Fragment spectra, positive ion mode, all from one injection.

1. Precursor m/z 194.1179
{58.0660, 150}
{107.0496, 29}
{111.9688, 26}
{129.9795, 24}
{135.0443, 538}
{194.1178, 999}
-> Losses from the precursor: C3H9N to 135.0443. [M]+ of C11H16NO2; best candidate, uncertain: (4-carboxyphenyl)methyl-trimethylazanium, C[N+](C)(C)Cc1ccc(C(=O)O)cc1. (p = 0.58). Observed at 3.4 min.
Possible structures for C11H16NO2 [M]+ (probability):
0.58 (4-carboxyphenyl)methyl-trimethylazanium, C[N+](C)(C)Cc1ccc(C(=O)O)cc1
0.06 (3-carboxyphenyl)methyl-trimethylazanium, C[N+](C)(C)Cc1cccc(C(=O)O)c1
0.36 other

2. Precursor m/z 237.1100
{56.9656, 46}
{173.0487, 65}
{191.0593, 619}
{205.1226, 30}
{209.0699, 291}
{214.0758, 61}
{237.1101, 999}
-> The ion is C11H18NaO4+. This ion alone may not settle the call. Observed at 3.6 min.

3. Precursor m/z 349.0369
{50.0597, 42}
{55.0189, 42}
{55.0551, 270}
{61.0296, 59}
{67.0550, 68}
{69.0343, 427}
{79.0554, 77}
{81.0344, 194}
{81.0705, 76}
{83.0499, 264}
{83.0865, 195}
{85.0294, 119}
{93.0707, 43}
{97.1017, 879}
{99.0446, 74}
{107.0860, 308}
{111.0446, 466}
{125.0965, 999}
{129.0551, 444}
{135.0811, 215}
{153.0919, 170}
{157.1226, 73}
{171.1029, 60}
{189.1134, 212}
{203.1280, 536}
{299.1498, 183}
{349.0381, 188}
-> [M+K]+ of C12H14N4O4S; best candidate, uncertain: Sulfadimethoxine, COc1cc(NS(=O)(=O)c2ccc(N)cc2)nc(OC)n1. This ion alone may not settle the call. (p = 0.54). Observed at 3.7 min.

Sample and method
Sample origin: Homo sapiens
Mass spectrometer: Q Exactive
Study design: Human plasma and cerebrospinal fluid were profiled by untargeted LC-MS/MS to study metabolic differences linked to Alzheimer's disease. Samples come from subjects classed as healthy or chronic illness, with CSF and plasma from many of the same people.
Material: cerebrospinal fluid
Clinical group: healthy
Extract: methanol-water (4:1)
Method: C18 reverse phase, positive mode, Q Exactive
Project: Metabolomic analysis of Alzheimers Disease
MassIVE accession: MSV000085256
